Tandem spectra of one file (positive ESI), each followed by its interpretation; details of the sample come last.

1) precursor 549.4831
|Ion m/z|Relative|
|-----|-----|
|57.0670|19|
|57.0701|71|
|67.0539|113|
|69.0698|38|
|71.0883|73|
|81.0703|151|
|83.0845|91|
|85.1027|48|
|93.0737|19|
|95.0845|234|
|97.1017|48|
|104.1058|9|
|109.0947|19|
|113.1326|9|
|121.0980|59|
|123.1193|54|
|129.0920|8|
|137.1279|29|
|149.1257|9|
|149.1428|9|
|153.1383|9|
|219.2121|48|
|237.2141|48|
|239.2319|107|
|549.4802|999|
Best ion formula, uncertain: C35H65O4+.
Peaks:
- m/z 219.2121 C16H27+
- m/z 113.1326 C8H17+
- m/z 97.1017 C7H13+
- m/z 95.0845 C7H11+
- m/z 85.1027 C6H13+
- m/z 83.0845 C6H11+
- m/z 81.0703 C6H9+
- m/z 69.0698 C5H9+
- m/z 67.0539 C5H7+
- m/z 57.0701 C4H9+

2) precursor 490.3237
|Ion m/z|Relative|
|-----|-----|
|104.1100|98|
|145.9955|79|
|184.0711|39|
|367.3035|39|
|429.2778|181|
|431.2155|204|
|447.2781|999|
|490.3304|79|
The ion is C23H50NNaO6P+. Some main peaks are unassigned, so the spectrum may be mixed.

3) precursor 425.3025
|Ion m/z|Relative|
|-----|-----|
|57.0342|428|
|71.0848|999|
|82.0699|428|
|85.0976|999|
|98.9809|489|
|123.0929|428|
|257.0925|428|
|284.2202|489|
Best ion formula, uncertain: C21H46O6P+.

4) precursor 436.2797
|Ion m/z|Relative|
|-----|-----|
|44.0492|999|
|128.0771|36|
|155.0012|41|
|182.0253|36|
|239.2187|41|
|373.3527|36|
A weak lead: LPE 16:0, C21H44NO7P, [M+H-H2O]+. This ion alone may not settle the call.
Peaks:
- m/z 44.0492 C2H6N+

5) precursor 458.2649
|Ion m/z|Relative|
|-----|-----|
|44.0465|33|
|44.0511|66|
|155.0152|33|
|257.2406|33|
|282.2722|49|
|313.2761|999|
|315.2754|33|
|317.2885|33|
A weak lead: LPE 18:3, C23H42NO7P, [M+H-H2O]+. This ion alone may not settle the call.
Peaks:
- m/z 44.0511 C2H6N+

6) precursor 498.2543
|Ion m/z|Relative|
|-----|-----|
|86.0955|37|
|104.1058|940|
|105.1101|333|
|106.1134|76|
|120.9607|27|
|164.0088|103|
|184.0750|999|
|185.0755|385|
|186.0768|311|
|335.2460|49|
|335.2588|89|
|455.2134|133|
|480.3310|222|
The ion is C23H42NNaO7P+. Class: Glycerophospholipids. This scan alone may not settle the call.
Peaks:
- m/z 455.2134 C21H37NaO7P+ (loss of C2H5N)
- m/z 104.1058 C5H14NO+

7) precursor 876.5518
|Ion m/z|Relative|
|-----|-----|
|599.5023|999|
A weak lead: PI 36:4, C45H79O13P, [M+NH4]+.
Peaks:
- m/z 599.5023 C39H67O4+

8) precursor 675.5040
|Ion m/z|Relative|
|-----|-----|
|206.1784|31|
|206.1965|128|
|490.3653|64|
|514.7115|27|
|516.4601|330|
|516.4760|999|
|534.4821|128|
Best ion formula, uncertain: C36H72N2O7P+.
Peaks:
- m/z 516.4760 C34H62NO2+ (loss of C2H10NO5P)
- m/z 490.3653 C26H53NO5P+ (loss of C10H19NO2)

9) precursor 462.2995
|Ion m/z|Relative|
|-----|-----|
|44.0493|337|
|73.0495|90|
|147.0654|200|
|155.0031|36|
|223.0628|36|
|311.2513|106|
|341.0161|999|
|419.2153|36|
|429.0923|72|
Reads as siloxane background ion.

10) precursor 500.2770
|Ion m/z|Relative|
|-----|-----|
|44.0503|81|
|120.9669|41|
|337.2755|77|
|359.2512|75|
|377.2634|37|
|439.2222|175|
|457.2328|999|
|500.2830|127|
A weak lead: LPE 18:2, C23H44NO7P, [M+Na]+.
Peaks:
- m/z 457.2328 C21H39NaO7P+ (loss of C2H5N)
- m/z 439.2222 C21H37NaO6P+ (loss of C2H7NO)
- m/z 359.2512 C21H36NaO3+ (loss of C2H8NO4P)
- m/z 337.2755 C21H37O3+ (loss of C2H7NNaO4P)
- m/z 120.9669 C2H2O4P+
- m/z 44.0503 C2H6N+

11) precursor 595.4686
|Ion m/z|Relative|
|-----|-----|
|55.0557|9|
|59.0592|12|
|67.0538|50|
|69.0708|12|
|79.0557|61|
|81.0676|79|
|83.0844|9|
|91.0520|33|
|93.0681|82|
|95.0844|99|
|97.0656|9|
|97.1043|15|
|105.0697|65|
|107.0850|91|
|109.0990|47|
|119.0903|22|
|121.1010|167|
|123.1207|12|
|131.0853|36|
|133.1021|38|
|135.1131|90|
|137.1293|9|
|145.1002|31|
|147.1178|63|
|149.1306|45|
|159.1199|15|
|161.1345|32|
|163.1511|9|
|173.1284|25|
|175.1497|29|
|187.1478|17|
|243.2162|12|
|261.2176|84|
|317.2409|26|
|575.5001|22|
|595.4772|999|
Best ion formula, uncertain: C39H63O4+.
Peaks:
- m/z 595.4772 C39H63O4+ precursor
- m/z 187.1478 C14H19+
- m/z 175.1497 C13H19+
- m/z 149.1306 C11H17+
- m/z 147.1178 C11H15+
- m/z 145.1002 C11H13+
- m/z 133.1021 C10H13+
- m/z 131.0853 C10H11+
- m/z 121.1010 C9H13+
- m/z 107.0850 C8H11+
- m/z 105.0697 C8H9+
- m/z 97.0656 C6H9O+
- m/z 95.0844 C7H11+
- m/z 93.0681 C7H9+
- m/z 83.0844 C6H11+
- m/z 79.0557 C6H7+
- m/z 69.0708 C5H9+
- m/z 67.0538 C5H7+
- m/z 55.0557 C4H7+

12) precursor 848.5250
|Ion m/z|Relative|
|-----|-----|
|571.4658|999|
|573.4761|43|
Likely the lipid PI 34:4 (C43H75O13P, [M+NH4]+).

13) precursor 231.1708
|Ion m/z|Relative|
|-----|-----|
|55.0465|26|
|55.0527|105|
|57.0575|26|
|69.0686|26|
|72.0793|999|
Best ion formula, uncertain: C11H23N2O3+. Class: Carboxylic acids and derivatives.
Peaks:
- m/z 72.0793 C4H10N+ (loss of C7H13NO3)
- m/z 55.0527 C4H7+ (loss of C7H16N2O3)
Candidates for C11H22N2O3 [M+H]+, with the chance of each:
- 12% ValylIsoleucine, CCC(C)C(NC(=O)C(N)C(C)C)C(=O)O
- 4% Valylleucine, CC(C)CC(NC(=O)C(N)C(C)C)C(=O)O
- 84% not listed

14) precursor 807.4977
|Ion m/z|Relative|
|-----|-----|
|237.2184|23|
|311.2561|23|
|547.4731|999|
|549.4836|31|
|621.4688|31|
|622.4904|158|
Best ion formula, uncertain: C41H76O13P+.
Peaks:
- m/z 547.4731 C35H63O4+

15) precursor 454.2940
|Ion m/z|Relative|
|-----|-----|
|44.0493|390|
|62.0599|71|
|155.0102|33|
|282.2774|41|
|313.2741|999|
A weak lead: LPE 16:0, C21H44NO7P, [M+H]+.
Peaks:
- m/z 313.2741 C19H37O3+ (loss of C2H8NO4P)
- m/z 282.2774 C18H36NO+ (loss of C3H9O6P)
- m/z 62.0599 C2H8NO+
- m/z 44.0493 C2H6N+
